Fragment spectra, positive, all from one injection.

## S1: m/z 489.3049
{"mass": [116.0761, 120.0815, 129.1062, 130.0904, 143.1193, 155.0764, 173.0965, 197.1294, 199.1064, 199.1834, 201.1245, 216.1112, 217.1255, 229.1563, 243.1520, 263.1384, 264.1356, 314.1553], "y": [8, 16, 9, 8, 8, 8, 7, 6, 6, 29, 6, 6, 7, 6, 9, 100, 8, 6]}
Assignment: Best ion formula, uncertain: C26H41N4O5+. Retention time: 4.3 min.
Assigned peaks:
- m/z 120.0815 C8H10N+
- m/z 143.1193 C7H15N2O+
- m/z 173.0965 C12H13O+
- m/z 197.1294 C10H17N2O2+
- m/z 201.1245 C9H17N2O3+
- m/z 229.1563 C11H21N2O3+
- m/z 263.1384 C14H19N2O3+
- m/z 264.1356 C13H18N3O3+

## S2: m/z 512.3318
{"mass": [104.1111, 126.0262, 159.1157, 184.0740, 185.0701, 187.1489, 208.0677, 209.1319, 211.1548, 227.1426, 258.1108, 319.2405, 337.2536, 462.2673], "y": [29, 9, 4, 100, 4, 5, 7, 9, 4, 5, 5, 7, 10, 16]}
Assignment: Ion C24H51NO8P+, likely [M+H]+ of C24H50NO8P; structure open. Class: Glycerophospholipids. Retention time: 5.5 min.
Assigned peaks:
- m/z 184.0740 C5H15NO4P+
- m/z 187.1489 C14H19+
- m/z 258.1108 C8H21NO6P+
- m/z 319.2405 C17H36O3P+ (loss of C7H15NO5)

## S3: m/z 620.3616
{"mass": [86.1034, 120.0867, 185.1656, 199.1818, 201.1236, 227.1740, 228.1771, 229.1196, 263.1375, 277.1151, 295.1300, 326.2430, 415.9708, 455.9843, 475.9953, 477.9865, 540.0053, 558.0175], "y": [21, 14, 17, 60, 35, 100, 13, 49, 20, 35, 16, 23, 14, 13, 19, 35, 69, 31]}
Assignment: Best ion formula, uncertain: C31H50N5O8+. Retention time: 4.3 min.
Assigned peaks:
- m/z 185.1656 C10H21N2O+
- m/z 199.1818 C11H23N2O+
- m/z 201.1236 C9H17N2O3+
- m/z 229.1196 C10H17N2O4+
- m/z 277.1151 C9H17N4O6+
- m/z 295.1300 C14H19N2O5+
- m/z 326.2430 C17H32N3O3+

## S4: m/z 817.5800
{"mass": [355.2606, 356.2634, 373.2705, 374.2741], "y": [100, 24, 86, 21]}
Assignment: Composition C48H81O10+; not identified further. This scan alone may not settle the call. Retention time: 5.4 min.

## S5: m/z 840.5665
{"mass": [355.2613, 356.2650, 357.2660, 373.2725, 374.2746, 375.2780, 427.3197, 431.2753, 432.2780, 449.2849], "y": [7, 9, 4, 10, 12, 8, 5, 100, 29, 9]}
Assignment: Composition C48H80NaO10+; not identified further. What was isolated is the M+1 isotope of that ion. Retention time: 5.4 min.

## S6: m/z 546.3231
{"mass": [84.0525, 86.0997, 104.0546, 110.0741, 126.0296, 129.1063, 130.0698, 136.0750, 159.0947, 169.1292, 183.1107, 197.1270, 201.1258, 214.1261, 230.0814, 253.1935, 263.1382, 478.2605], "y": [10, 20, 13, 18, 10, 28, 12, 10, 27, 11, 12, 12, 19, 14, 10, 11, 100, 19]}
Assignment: Best ion formula, uncertain: C27H48NO10+. This spectrum alone may not be enough to confirm it. Retention time: 4.3 min.

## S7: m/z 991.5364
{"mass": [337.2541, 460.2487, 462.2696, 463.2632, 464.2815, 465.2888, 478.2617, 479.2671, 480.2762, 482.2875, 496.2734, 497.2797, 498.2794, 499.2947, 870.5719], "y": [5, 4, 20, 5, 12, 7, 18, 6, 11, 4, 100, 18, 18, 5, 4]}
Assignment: Best ion formula, uncertain: C52H83N2O12S2+. This ion alone may not settle the call. Retention time: 4.4 min.
Assigned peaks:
- m/z 460.2487 C29H34NO4+
- m/z 870.5719 C50H80NO11+ (loss of C2H3NOS2)

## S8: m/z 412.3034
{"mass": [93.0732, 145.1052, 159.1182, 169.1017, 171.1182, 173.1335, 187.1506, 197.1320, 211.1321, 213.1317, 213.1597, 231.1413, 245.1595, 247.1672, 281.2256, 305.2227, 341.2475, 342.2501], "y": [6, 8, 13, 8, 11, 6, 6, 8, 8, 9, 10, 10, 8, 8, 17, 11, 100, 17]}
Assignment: Tentatively Norcholic acid, CC(CC(=O)O)C1CCC2C3C(O)CC4CC(O)CCC4(C)C3CC(O)C12C or a related isomer (C23H38O5, [M+NH4]+). Class: Steroids and steroid derivatives. Retention time: 5.0 min.
Possible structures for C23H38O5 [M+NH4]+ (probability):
- Norcholic acid, CC(CC(=O)O)C1CCC2C3C(O)CC4CC(O)CCC4(C)C3CC(O)C12C 37%
- CC12CCC(O)CC1CC(O)C1C2CC(O)C2(C)C(CCCC(=O)O)CCC12 14%
- COC(=O)C(C)C1CCC2C3C(O)CC4CC(O)CCC4(C)C3CC(O)C12C (in silico) 4%
- something else 45%
Assigned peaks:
- m/z 159.1182 C12H15+
- m/z 169.1017 C13H13+
- m/z 171.1182 C13H15+
- m/z 173.1335 C13H17+
- m/z 197.1320 C15H17+
- m/z 211.1321 C12H19O3+
- m/z 281.2256 C21H29+ (loss of C2H13NO5)
- m/z 341.2475 C23H33O2+ (loss of H9NO3)

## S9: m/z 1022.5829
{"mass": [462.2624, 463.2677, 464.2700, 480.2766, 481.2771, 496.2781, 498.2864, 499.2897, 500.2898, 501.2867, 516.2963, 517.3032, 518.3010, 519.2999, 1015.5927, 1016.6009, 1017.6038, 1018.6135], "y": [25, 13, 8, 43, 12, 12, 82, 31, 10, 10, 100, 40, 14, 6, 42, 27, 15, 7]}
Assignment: Best ion formula, uncertain: C52H90N2NaO12S2+. What was isolated is the M+1 isotope of that ion. Retention time: 4.4 min.

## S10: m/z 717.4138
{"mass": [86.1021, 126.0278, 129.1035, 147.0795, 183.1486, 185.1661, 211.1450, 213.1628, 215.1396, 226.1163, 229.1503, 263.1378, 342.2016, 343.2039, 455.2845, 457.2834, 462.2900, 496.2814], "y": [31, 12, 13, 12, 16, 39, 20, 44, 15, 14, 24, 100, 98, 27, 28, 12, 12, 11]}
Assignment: Ion C36H57N6O9+, likely [M+H]+ of C36H56N6O9; structure open. This scan alone may not settle the call. Retention time: 4.4 min.
Assigned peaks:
- m/z 129.1035 C6H13N2O+
- m/z 183.1486 C10H19N2O+
- m/z 185.1661 C10H21N2O+
- m/z 211.1450 C11H19N2O2+
- m/z 213.1628 C16H21+
- m/z 215.1396 C10H19N2O3+
- m/z 342.2016 C16H28N3O5+
- m/z 496.2814 C28H38N3O5+

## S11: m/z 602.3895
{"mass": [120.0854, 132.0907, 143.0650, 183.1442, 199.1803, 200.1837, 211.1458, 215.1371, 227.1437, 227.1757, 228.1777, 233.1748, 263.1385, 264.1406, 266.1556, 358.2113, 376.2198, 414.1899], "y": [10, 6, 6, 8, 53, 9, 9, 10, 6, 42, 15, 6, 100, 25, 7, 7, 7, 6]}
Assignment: Ion C32H52N5O6+, likely [M+H]+ of C32H51N5O6; structure open. Class: Polypeptides. Retention time: 4.7 min.
Possible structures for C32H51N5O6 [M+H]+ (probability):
- CCC(C)C(N)C(=O)NC(C(=O)NC(C(=O)N1CCCC1C(=O)NC(Cc1ccccc1)C(=O)O)C(C)CC)C(C)CC (in silico) 11%
- something else 89%
Assigned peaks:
- m/z 199.1803 C11H23N2O+
- m/z 211.1458 C11H19N2O2+
- m/z 227.1437 C16H19O+
- m/z 227.1757 C12H23N2O2+
- m/z 263.1385 C14H19N2O3+
- m/z 266.1556 C18H20NO+
- m/z 376.2198 C15H30N5O6+
- m/z 414.1899 C23H28NO6+ (loss of C9H24N4)

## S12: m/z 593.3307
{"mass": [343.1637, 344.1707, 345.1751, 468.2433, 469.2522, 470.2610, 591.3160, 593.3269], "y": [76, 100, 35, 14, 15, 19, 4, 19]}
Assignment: Ion C33H45N4O6+, likely [M+H]+ of C33H44N4O6; structure open. Class: Tetrapyrroles and derivatives. Retention time: 4.6 min.
Possible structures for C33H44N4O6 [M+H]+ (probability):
- CCC1=C(C)C(=O)NC1CC1=NC(=Cc2[nH]c(CC3NC(=O)C(CC)C3C)c(C)c2CCC(=O)O)C(CCC(=O)O)=C1C (in silico) 12%
- CCC=C(C)C(Cc1[nH]c(C=C2N=C(CC3NC(=O)C(C)=C3CC)C(C)=C2CCC(=O)O)c(CCC(=O)O)c1C)NC=O 4%
- something else 84%
Assigned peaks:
- m/z 344.1707 C14H24N4O6+•
- m/z 468.2433 C30H32N2O3+•
- m/z 469.2522 C30H33N2O3+ (loss of C3H12N2O3)

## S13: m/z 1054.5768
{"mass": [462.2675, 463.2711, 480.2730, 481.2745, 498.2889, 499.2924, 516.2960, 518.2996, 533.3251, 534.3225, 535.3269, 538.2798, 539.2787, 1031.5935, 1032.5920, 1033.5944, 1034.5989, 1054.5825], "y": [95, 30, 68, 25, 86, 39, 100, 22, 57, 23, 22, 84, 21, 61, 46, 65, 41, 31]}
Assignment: Best ion formula, uncertain: C52H90N2NaO14S2+. What was isolated is the M+1 isotope of that ion. Retention time: 4.6 min.

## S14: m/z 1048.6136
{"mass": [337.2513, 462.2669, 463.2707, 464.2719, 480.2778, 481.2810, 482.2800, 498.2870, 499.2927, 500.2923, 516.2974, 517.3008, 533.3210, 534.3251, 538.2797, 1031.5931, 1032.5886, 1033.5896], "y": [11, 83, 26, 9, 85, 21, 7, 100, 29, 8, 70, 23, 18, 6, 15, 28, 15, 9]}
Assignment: Best ion formula, uncertain: C52H94N3O14S2+. This ion alone may not settle the call. Retention time: 4.5 min.
Assigned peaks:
- m/z 1031.5931 C52H91N2O14S2+ (loss of NH3)
- m/z 1032.5886 C51H90N3O14S2+ (loss of CH4)

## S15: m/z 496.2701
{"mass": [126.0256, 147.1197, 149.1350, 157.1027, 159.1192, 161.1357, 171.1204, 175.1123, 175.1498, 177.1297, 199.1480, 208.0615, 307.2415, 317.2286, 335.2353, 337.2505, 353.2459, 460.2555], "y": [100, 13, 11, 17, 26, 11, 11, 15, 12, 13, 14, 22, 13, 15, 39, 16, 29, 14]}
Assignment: Ion C26H42NO6S+, likely [M+H]+ of C26H41NO6S; structure open. Class: Steroids and steroid derivatives. Retention time: 4.4 min.
Assigned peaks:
- m/z 147.1197 C8H19S+
- m/z 159.1192 C9H19S+
- m/z 161.1357 C9H21S+
- m/z 171.1204 C10H19S+
- m/z 175.1123 C12H15O+
- m/z 177.1297 C9H21OS+
- m/z 199.1480 C15H19+
- m/z 208.0615 C10H10NO4+
- m/z 307.2415 C23H31+ (loss of C3H11NO6S)
- m/z 335.2353 C24H31O+ (loss of C2H11NO5S)
- m/z 353.2459 C24H33O2+ (loss of C2H9NO4S)
- m/z 460.2555 C26H38NO4S+ (loss of 2 H2O)

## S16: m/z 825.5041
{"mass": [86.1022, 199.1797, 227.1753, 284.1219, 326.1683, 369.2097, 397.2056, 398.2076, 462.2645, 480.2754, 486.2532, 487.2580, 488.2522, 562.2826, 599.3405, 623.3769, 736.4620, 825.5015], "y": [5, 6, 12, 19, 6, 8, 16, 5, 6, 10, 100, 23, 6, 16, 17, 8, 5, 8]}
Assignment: Best ion formula, uncertain: C39H69N8O11+. Retention time: 4.3 min.
Assigned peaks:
- m/z 199.1797 C11H23N2O+
- m/z 227.1753 C12H23N2O2+
- m/z 326.1683 C10H24N5O7+
- m/z 480.2754 C18H38N7O8+
- m/z 562.2826 C22H40N7O10+
- m/z 736.4620 C36H62N7O9+ (loss of C3H7NO2)
- m/z 825.5015 precursor

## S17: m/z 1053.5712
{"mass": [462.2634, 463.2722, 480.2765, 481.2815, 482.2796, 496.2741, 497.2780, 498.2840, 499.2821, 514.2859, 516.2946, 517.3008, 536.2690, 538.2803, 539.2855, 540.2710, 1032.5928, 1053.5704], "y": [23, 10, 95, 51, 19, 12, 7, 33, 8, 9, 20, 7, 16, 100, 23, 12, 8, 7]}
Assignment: Best ion formula, uncertain: C52H90N2NaO14S2+. Retention time: 4.3 min.

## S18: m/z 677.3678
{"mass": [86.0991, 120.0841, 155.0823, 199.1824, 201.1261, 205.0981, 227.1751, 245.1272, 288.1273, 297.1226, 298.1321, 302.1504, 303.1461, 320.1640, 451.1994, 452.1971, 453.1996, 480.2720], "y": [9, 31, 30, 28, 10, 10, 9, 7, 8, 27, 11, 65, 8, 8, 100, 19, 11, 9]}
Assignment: Ion C33H53N6O7S+, likely [M+H]+ of C33H52N6O7S; structure open. Class: Polypeptides. Retention time: 4.3 min.
Assigned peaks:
- m/z 120.0841 C5H14NS+
- m/z 155.0823 C7H11N2O2+
- m/z 205.0981 C11H13N2O2+
- m/z 227.1751 C12H23N2O2+
- m/z 452.1971 C20H30N5O5S+
- m/z 453.1996 C25H29N2O6+

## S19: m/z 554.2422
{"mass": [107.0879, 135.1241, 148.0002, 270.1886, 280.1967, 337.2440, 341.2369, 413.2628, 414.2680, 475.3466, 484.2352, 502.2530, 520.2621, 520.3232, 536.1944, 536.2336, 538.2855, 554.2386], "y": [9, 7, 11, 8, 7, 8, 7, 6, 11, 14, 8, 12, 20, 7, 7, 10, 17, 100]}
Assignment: Precursor loses H2O to 536.2336. No formula scored well. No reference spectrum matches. Retention time: 5.2 min.

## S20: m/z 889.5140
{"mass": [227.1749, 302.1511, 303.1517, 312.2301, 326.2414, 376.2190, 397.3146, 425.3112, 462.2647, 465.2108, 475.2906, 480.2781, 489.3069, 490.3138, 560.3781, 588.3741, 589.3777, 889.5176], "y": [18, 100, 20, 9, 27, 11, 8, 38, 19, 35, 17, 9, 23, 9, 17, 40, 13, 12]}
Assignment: Tentatively CC(C)CC(N)C(=O)NC(CC(C)C)C(=O)NC(C(=O)NC(C(=O)NC(Cc1ccc(O)cc1)C(=O)N1CCCC1C(=O)NC(Cc1c[nH]c2ccccc12)C(=O)O)C(C)C)C(C)C or a related isomer (C47H68N8O9, [M+H]+). Class: Polypeptides. Retention time: 4.7 min.
Possible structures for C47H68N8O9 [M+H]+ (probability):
- CC(C)CC(N)C(=O)NC(CC(C)C)C(=O)NC(C(=O)NC(C(=O)NC(Cc1ccc(O)cc1)C(=O)N1CCCC1C(=O)NC(Cc1c[nH]c2ccccc12)C(=O)O)C(C)C)C(C)C 64%
- something else 36%
Assigned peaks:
- m/z 227.1749 C12H23N2O2+
- m/z 302.1511 C16H20N3O3+
- m/z 326.2414 C12H32N5O5+
- m/z 376.2190 C15H30N5O6+
- m/z 397.3146 C16H41N6O5+
- m/z 889.5176 precursor

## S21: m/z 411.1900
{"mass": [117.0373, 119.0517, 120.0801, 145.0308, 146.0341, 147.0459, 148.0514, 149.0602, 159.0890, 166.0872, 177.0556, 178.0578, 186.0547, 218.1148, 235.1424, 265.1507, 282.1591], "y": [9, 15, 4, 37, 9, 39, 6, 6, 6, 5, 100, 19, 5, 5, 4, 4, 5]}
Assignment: Likely COc1cc(C=CC(=O)NCCCCNC(=O)C=Cc2ccc(O)cc2)ccc1O (C23H26N2O5, [M+H]+). Retention time: 4.3 min.

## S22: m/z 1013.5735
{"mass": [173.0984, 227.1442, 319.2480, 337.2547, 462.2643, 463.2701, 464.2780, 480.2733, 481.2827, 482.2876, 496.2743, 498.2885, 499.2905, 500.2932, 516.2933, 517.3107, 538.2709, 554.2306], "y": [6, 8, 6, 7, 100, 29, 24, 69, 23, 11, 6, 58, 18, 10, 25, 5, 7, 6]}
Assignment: Best ion formula, uncertain: C52H89N2O13S2+. This ion alone may not settle the call. Retention time: 5.0 min.
Assigned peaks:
- m/z 173.0984 C9H17OS+
- m/z 227.1442 C16H19O+
- m/z 462.2643 C29H36NO4+

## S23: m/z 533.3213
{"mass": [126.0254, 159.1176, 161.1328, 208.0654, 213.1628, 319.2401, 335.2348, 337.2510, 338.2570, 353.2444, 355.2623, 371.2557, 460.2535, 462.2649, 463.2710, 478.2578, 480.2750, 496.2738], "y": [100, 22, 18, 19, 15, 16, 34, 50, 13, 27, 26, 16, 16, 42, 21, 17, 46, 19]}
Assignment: [M+NH4]+ of C26H45NO7S; probably taurohyocholic acid, CC(CCC(=O)NCCS(=O)(=O)O)C1CCC2C3C(O)C(O)C4CC(O)CCC4(C)C3CCC12C or a near isomer. Class: Steroids and steroid derivatives. Retention time: 4.3 min.
Possible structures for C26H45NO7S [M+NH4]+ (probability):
- taurohyocholic acid, CC(CCC(=O)NCCS(=O)(=O)O)C1CCC2C3C(O)C(O)C4CC(O)CCC4(C)C3CCC12C 33%
- CC(CCC(=O)NCCS(=O)(=O)O)C1CCC2C3(O)CCC4CC(O)CCC4(C)C3CC(O)C12C 9%
- CC(CCC(=O)NCCS(=O)(=O)O)C1CCC2(O)C3C(O)CC4CC(O)CCC4(C)C3CCC12C 6%
- CC(CCC(=O)NCCS(=O)(=O)O)C1CCC2C3C(O)CC4CC(O)CCC4(C)C3(O)CCC12C 5%
- something else 47%
Assigned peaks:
- m/z 126.0254 C5H6N2S+•
- m/z 159.1176 C12H15+
- m/z 161.1328 C12H17+
- m/z 208.0654 C7H14NO4S+
- m/z 213.1628 C16H21+
- m/z 353.2444 C19H33N2O4+ (loss of C7H16O3S)
- m/z 355.2623 C24H35O2+ (loss of C2H14N2O5S)
- m/z 371.2557 C19H35N2O5+ (loss of C7H14O2S)
- m/z 480.2750 C26H42NO5S+ (loss of 2 H2O + NH3)

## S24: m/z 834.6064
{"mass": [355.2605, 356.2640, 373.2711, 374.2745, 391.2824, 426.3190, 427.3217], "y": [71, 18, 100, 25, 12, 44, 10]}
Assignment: Composition C48H84NO10+; not identified further. Retention time: 5.4 min.

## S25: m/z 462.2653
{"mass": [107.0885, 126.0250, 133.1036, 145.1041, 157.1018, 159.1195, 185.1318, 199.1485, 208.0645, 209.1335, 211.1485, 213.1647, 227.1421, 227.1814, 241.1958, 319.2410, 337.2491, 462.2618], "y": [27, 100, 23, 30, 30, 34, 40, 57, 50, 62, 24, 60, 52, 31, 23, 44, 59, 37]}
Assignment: Best ion formula, uncertain: C26H40NO4S+. Retention time: 4.5 min.
Assigned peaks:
- m/z 133.1036 C7H17S+
- m/z 145.1041 C8H17S+
- m/z 157.1018 C12H13+
- m/z 159.1195 C9H19S+
- m/z 185.1318 C14H17+
- m/z 199.1485 C15H19+
- m/z 208.0645 C7H14NO4S+
- m/z 209.1335 C16H17+
- m/z 211.1485 C16H19+
- m/z 213.1647 C16H21+
- m/z 227.1421 C16H19O+
- m/z 241.1958 C18H25+
- m/z 319.2410 C24H31+ (loss of C2H9NO4S)

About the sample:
Organism or sample type: Mus musculus
Mass spectrometer: maXis 4G
Study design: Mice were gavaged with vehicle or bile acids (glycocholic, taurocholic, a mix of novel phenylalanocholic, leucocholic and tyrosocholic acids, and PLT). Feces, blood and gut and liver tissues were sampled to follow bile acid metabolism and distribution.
Material: duodenum
Extract: methanol-water (7:3)
Treatment: taurocholic acid gavage
Dataset: Bile acids gavage experiment
Accession: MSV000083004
